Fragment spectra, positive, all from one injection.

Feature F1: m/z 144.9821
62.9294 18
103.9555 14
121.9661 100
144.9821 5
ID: Likely inorganic or metal-containing ion. RT = 2.9 min

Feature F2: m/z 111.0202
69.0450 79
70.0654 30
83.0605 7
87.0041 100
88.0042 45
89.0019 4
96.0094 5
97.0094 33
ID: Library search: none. No formula scored well. RT = 2.9 min

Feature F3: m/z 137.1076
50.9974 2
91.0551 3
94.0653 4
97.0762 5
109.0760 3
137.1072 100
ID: Ion C8H13N2+, likely [M+H]+ of C8H12N2; structure open. RT = 3.0 min.
Assigned peaks: 137.1072 = C8H13N2+ precursor | 109.0760 = C6H9N2+ (C2H4 lost) | 97.0762 = C5H9N2+ (C3H4 lost) | 94.0653 = C6H8N+ (C2H5N lost) | 91.0551 = C7H7+ (CH6N2 lost)
Candidates for C8H12N2 [M+H]+, with the chance of each: betahistine, CNCCc1ccccn1 (36%) | not listed (64%)

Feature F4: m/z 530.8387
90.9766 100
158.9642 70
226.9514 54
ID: Probably not a sample metabolite as such: salt cluster ion, C5H9O12Cl2Na7K+. RT = 3.1 min

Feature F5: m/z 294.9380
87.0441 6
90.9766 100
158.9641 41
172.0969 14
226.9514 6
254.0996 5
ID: Likely inorganic or metal-containing ion. RT = 3.1 min

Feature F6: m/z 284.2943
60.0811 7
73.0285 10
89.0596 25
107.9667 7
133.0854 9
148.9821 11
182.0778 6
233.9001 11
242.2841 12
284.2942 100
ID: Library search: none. No formula scored well. Mass differences fit C2H2O to 242.2841. RT = 2.9 min

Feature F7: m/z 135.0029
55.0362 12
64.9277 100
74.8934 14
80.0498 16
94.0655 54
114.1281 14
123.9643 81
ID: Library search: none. No formula scored well. Mass differences fit HPO3 to 55.0362. RT = 3.1 min

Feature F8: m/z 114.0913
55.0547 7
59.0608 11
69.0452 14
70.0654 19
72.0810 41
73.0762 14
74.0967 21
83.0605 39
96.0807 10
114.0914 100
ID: Ion C6H12NO+, likely [M+H]+ of C6H11NO; structure open. RT = 3.2 min.
Assigned peaks: 114.0914 = C6H12NO+ precursor | 96.0807 = C6H10N+ (H2O lost) | 72.0810 = C4H10N+ (C2H2O lost) | 70.0654 = C4H8N+ (C2H4O lost) | 55.0547 = C4H7+ (C2H5NO lost)
Candidates for C6H11NO [M+H]+, with the chance of each: Caprolactam, OC1=NCCCCC1 (24%) | 3-iminohexan-2-one, CCCC(=N)C(C)=O (6%) | not listed (70%)

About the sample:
Acquired on: Q Exactive
Study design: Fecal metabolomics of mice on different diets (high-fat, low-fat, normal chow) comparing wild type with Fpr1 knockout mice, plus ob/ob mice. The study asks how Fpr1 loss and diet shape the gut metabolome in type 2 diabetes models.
Run type: blank
Data set: SEED - Fpr1
Tags: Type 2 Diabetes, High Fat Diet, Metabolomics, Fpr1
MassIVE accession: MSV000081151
